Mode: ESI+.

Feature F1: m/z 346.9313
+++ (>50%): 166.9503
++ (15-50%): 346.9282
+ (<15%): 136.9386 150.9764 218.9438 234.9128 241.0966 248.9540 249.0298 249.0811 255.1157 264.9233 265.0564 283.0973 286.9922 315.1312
Likely inorganic or metal-containing ion. (p = 0.80). RT 25 s.

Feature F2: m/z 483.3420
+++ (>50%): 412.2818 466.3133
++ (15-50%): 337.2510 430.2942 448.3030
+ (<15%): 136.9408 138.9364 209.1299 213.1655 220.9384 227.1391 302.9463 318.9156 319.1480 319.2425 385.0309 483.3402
[M+NH4]+ of C26H43NO6; best candidate, uncertain: glycocholic acid, CC(CCC(=O)NCC(=O)O)C1CCC2C3C(O)CC4CC(O)CCC4(C)C3CC(O)C12C. (p = 0.68). RT 23 s.
Structure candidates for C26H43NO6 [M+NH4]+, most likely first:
glycocholic acid, CC(CCC(=O)NCC(=O)O)C1CCC2C3C(O)CC4CC(O)CCC4(C)C3CC(O)C12C: 0.68
glycohyocholic acid, CC(CCC(=O)NCC(=O)O)C1CCC2C3C(O)C(O)C4CC(O)CCC4(C)C3CCC12C: 0.05
not listed: 0.27
Peaks:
227.1391 C11H19N2O3+
319.2425 C24H31+
337.2510 C24H33O+
430.2942 C26H40NO4+ (2 H2O + NH3 lost)
448.3030 C26H42NO5+ (H2O + NH3 lost)
466.3133 C26H44NO6+ (NH3 lost)
483.3402 C26H47N2O6+ precursor

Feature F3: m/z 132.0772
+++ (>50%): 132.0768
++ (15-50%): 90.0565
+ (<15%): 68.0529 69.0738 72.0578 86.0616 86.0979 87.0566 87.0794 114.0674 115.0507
Composition C4H10N3O2+; not identified further. A better scan would help confirm this. RT 21 s.

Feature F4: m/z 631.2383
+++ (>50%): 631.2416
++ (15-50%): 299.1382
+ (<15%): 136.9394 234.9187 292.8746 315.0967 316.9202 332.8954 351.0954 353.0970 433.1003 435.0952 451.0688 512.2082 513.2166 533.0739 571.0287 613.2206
Best ion formula, uncertain: C33H35N4O9+. (p = 0.52). RT 23 s.
Peaks:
299.1382 C17H19N2O3+
315.0967 C16H15N2O5+
353.0970 C15H17N2O8+
435.0952 C21H15N4O7+
512.2082 C31H30NO6+
513.2166 C31H31NO6+•
631.2416 C33H35N4O9+ precursor

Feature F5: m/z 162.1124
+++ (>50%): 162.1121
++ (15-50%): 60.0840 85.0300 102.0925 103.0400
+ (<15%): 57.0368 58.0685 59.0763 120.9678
Composition C7H16NO3+; not identified further. A better scan would help confirm this. RT 22 s.

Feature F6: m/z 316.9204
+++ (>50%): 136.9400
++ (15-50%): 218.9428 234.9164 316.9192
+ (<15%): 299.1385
Probably not a sample metabolite as such: salt cluster ion, C4H9O8PNaK2+. (p = 0.97). RT 25 s.

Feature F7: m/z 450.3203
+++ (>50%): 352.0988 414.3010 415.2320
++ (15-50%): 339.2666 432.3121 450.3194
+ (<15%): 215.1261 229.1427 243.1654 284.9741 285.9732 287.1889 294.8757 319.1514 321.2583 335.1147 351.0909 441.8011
Tentatively Glycoursodeoxycholic acid, CC(CCC(=O)NCC(=O)O)C1CCC2C3C(O)CC4CC(O)CCC4(C)C3CCC12C or a related isomer (C26H43NO5, [M+H]+). (p = 0.61). RT 22 s.
Peaks:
215.1261 C11H19O4+
229.1427 C12H21O4+
321.2583 C24H33+
339.2666 C24H35O+
414.3010 C26H40NO3+ (2 H2O lost)
432.3121 C26H42NO4+ (H2O lost)
450.3194 C26H44NO5+ precursor

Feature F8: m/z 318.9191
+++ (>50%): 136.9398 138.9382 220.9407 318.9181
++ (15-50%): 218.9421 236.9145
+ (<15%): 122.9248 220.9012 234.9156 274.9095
Likely inorganic or metal-containing ion. (p = 0.80). RT 25 s.

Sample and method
Organism or sample type: Homo sapiens
Clinical group: control (non-SIDS death)
Material: postmortem serum
Method: positive mode
Project: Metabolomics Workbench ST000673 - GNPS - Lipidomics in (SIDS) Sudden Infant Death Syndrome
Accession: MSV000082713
